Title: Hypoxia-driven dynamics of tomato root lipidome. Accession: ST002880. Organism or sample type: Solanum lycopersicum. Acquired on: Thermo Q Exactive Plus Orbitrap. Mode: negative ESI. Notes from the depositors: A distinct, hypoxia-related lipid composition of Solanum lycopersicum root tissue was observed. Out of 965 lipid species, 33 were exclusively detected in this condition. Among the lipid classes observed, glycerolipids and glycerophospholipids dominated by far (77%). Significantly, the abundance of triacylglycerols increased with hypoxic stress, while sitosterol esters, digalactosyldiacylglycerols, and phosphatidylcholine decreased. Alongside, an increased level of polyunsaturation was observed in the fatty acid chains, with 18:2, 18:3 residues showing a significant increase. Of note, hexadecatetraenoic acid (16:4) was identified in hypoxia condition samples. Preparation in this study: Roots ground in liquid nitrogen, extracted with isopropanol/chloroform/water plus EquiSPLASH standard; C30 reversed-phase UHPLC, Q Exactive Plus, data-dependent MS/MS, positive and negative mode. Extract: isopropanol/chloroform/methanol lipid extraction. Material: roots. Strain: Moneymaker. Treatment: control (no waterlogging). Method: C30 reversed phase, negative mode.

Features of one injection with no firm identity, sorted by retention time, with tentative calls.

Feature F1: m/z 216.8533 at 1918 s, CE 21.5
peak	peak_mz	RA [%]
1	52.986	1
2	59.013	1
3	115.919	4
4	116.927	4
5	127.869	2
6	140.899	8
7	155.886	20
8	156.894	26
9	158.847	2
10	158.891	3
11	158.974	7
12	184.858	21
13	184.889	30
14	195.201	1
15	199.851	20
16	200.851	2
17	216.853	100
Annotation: Likely inorganic or metal-containing ion. (p = 0.80) The spectrum may be mixed.

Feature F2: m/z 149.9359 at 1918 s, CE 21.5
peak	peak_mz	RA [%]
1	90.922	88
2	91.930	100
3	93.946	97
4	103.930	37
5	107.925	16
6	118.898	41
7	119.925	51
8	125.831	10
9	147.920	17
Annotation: Likely inorganic or metal-containing ion. (p = 0.80)

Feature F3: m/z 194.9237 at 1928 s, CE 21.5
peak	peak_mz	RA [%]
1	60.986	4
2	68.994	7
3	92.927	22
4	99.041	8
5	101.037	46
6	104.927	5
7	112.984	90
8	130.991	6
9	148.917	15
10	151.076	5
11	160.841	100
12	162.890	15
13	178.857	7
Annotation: Likely inorganic or metal-containing ion. (p = 0.80) The spectrum may be mixed.

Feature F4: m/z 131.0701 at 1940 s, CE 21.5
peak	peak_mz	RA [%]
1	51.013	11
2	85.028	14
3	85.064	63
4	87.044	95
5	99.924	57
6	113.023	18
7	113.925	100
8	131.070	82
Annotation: Precursor loses CH2O2 to 85.064. Formula: undetermined. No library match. The spectrum may be mixed.

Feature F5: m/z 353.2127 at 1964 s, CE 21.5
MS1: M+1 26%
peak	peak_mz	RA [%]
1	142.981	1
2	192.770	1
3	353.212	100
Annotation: Ion formula probably C23H29O3-. This scan alone may not settle the call.

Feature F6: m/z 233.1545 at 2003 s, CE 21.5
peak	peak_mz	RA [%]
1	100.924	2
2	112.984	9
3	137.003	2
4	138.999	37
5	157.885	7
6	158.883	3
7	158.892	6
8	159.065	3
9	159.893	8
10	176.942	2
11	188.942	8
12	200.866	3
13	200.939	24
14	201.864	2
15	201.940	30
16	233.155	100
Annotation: Ion formula probably C15H21O2-. Another ion of the same compound would help confirm this. The spectrum may be mixed.

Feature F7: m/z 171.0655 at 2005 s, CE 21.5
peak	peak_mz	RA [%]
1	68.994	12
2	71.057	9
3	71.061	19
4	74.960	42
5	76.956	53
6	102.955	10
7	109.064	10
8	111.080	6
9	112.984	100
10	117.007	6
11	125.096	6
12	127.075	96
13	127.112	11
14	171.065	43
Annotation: Precursor loses CO2 to 127.075. Formula: undetermined. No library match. The spectrum may be mixed.

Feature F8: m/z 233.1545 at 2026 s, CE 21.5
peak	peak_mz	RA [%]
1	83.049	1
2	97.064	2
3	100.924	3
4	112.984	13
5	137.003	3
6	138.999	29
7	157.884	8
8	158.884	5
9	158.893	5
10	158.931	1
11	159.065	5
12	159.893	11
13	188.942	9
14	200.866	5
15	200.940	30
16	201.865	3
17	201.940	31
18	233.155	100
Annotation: Ion formula probably C15H21O2-. Another ion of the same compound would help confirm this. Some main peaks are unassigned, so the spectrum may be mixed. The spectrum may be mixed.

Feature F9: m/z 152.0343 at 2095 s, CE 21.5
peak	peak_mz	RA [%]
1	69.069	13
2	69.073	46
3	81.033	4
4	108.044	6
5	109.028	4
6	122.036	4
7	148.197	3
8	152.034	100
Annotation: Precursor loses CO2 to 108.044. Formula: undetermined. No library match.

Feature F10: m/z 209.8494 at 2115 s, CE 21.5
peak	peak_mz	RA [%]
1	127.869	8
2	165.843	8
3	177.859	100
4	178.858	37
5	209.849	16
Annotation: Likely inorganic or metal-containing ion. (p = 0.80)

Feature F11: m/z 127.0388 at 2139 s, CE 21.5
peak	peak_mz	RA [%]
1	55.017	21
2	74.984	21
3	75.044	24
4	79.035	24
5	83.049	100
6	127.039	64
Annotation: Precursor loses CO2 to 83.049. Formula: undetermined. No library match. The spectrum may be mixed.

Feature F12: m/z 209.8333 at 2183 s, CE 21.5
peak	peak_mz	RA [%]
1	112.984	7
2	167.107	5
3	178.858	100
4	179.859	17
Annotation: Likely inorganic or metal-containing ion. (p = 0.80) The spectrum may be mixed.

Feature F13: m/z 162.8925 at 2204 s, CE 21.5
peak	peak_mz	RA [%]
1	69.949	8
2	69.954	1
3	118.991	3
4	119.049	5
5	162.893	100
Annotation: Likely inorganic or metal-containing ion. (p = 0.80)

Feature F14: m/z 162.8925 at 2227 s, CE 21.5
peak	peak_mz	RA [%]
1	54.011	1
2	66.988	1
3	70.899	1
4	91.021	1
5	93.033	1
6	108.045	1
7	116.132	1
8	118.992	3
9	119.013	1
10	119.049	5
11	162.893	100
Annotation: Likely inorganic or metal-containing ion. This scan alone may not settle the call. (p = 0.78)

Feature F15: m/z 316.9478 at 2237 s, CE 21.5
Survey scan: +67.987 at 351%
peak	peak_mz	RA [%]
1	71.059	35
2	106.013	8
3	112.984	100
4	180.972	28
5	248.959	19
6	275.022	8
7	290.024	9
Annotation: Probably not a sample metabolite as such: salt cluster ion, C5HO6F6Na2-. (p = 0.95)
